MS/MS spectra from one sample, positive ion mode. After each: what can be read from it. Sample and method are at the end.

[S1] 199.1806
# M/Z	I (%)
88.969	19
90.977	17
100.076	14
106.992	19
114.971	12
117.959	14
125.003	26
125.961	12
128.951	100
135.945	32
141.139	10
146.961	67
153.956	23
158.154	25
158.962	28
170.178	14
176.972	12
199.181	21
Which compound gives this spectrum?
Tentative composition C11H23N2O+. This ion alone may not settle the call. Much of the strong signal is not assigned to this ion. tR 563 s.

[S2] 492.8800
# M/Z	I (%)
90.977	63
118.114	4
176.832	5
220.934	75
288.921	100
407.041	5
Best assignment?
Reads as inorganic or metal-containing ion. Confidence 0.80. tR 549 s.

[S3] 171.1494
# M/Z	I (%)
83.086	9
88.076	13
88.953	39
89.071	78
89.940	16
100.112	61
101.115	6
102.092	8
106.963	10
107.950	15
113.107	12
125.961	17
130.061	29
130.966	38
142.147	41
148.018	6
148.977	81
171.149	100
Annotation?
Ion C9H19N2O+, likely [M+H]+ of C9H18N2O; structure open. tR 543 s.

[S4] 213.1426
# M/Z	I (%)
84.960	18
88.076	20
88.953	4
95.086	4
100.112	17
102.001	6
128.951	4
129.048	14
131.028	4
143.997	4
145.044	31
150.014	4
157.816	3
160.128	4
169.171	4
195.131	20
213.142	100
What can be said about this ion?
Losses from the precursor: H2O to 195.131. No formula scored well. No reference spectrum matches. tR 519 s.

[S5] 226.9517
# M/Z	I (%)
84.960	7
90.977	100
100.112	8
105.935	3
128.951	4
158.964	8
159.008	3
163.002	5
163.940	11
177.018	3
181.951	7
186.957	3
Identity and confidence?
Reads as inorganic or metal-containing ion. Confidence 0.80. tR 523 s.

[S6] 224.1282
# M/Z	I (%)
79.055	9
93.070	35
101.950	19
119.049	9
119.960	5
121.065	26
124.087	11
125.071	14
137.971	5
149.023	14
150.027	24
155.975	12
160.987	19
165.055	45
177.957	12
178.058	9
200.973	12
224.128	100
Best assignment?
Composition C12H18NO3+; not identified further. tR 532 s.

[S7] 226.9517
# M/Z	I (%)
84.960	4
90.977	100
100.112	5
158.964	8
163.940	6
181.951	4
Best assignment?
Reads as inorganic or metal-containing ion. Confidence 0.80. tR 556 s.

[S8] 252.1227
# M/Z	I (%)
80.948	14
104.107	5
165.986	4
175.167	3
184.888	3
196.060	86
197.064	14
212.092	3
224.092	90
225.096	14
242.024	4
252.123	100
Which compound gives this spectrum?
[M+H]+ of C13H17NO4, probably CCOC(=O)c1cc(C(=O)OCC)c(C)nc1C. Confidence 0.74. tR 533 s.
Structure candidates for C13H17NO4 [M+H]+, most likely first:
  CCOC(=O)c1cc(C(=O)OCC)c(C)nc1C: 74%
  none of these: 26%
Peaks:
  m/z 252.123 C13H18NO4+ precursor
  m/z 224.092 C11H14NO4+
  m/z 196.060 C9H10NO4+
  m/z 104.107 C5H14NO+

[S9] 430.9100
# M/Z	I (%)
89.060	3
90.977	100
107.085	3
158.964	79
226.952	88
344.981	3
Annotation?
Reads as inorganic or metal-containing ion. Confidence 0.80. tR 554 s.

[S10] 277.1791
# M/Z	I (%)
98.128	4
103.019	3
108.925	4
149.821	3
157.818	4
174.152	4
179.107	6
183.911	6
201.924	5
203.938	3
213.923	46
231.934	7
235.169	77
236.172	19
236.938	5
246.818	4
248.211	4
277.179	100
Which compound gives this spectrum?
Ion C17H25O3+, likely [M+H]+ of C17H24O3; structure open. A better scan would help confirm this. Confidence 0.74. tR 545 s.
Structure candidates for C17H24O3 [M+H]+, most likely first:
  4-(2,6-dimethoxy-4-pentylphenyl)but-3-en-2-one, CCCCCc1cc(OC)c(C=CC(C)=O)c(OC)c1: 12%
  none of these: 88%
Peaks:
  m/z 277.179 C17H25O3+ precursor
  m/z 235.169 C15H23O2+
  m/z 179.107 C11H15O2+

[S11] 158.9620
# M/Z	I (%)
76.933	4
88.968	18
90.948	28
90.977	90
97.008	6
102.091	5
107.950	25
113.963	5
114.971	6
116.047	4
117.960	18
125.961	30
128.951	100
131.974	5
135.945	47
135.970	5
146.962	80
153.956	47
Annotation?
Reads as inorganic or metal-containing ion. Confidence 0.80. tR 533 s.

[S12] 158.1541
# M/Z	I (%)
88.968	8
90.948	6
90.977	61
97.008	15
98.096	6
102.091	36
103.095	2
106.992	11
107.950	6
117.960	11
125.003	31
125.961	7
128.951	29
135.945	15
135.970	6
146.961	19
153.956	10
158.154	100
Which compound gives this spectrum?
Ion C9H20NO+, likely [M+H]+ of C9H19NO; structure open. Much of the strong signal is not assigned to this ion. tR 558 s.

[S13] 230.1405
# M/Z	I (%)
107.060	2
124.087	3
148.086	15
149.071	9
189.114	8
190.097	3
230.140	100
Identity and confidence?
Tentative composition C12H16N5+. Confidence 0.66. tR 547 s.
Peaks:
  m/z 230.140 C12H16N5+ precursor
  m/z 189.114 C10H13N4+
  m/z 148.086 C8H10N3+
  m/z 124.087 C6H10N3+
  m/z 107.060 C6H7N2+

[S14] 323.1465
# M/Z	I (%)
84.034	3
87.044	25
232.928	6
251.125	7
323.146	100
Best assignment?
Tentative composition C15H24NaO6+. Confidence 0.58. tR 554 s.
Peaks:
  m/z 323.146 C15H24NaO6+ precursor
  m/z 251.125 C12H20NaO4+
  m/z 87.044 C4H7O2+

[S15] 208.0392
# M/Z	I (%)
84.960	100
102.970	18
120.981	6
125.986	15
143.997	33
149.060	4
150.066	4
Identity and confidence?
Reads as calcium adduct ion (CaC7H10N3O2+). Confidence 0.80. tR 532 s.

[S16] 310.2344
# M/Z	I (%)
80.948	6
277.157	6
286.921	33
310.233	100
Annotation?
Tentative composition C16H33NNaO3+. A better scan would help confirm this. tR 535 s.

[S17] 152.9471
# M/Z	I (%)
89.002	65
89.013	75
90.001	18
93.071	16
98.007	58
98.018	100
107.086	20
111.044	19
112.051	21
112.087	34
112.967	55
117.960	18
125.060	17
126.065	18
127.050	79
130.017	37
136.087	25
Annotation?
No formula scored well. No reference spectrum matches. tR 536 s.

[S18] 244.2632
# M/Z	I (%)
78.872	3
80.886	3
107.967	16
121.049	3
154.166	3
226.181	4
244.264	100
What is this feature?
Tentative composition C15H34NO+. tR 542 s.

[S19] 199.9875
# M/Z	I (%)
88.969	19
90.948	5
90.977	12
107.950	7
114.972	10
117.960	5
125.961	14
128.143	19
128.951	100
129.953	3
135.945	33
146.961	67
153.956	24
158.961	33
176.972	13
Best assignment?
Reads as inorganic or metal-containing ion. Confidence 0.80. tR 551 s.

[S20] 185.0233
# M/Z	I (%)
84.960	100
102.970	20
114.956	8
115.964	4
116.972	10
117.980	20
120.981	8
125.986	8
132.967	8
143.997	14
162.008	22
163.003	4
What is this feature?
Reads as inorganic or metal-containing ion. Confidence 0.80. tR 543 s.

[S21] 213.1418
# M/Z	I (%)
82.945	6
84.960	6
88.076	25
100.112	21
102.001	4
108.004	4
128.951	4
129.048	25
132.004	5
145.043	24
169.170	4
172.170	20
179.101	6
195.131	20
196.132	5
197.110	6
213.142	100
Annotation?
Losses from the precursor: H2O to 195.131. No formula scored well. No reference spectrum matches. tR 541 s.

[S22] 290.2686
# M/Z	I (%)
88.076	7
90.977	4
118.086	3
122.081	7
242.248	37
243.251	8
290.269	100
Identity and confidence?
Ion C16H36NO3+, likely [M+H]+ of C16H35NO3; structure open. Likely class: Organonitrogen compounds. Confidence 0.81. tR 524 s.
Structure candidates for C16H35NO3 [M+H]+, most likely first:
  N,N-bis(2-hydroxyethyl)dodecan-1-amine oxide, CCCCCCCCCCCC[N+]([O-])(CCO)CCO: 46%
  none of these: 54%
Peaks:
  m/z 290.269 C16H36NO3+ precursor
  m/z 242.248 C15H32NO+
  m/z 122.081 C4H12NO3+
  m/z 118.086 C5H12NO2+
  m/z 88.076 C4H10NO+

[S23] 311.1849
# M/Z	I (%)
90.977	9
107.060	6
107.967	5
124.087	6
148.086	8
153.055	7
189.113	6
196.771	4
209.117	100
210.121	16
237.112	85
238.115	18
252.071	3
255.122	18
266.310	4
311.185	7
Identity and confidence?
Ion C17H27O5+, likely [M+H]+ of C17H26O5; structure open. Confidence 0.80. tR 553 s.
Peaks:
  m/z 311.185 C17H27O5+ precursor
  m/z 255.122 C13H19O5+
  m/z 237.112 C13H17O4+
  m/z 209.117 C12H17O3+
  m/z 189.113 C9H17O4+
  m/z 153.055 C8H9O3+

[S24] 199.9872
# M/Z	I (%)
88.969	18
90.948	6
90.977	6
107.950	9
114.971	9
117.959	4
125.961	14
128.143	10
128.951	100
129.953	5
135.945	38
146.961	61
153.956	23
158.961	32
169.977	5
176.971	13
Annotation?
Reads as inorganic or metal-containing ion. Confidence 0.80. tR 528 s.

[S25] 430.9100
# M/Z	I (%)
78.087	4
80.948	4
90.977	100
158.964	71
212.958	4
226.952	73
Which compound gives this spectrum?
Reads as inorganic or metal-containing ion. Confidence 0.80. tR 517 s.

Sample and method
MS platform: Q Exactive
Run details: run type: blank; method: positive mode
Study: Marine DOM Hawaii K-Bay Survey
MassIVE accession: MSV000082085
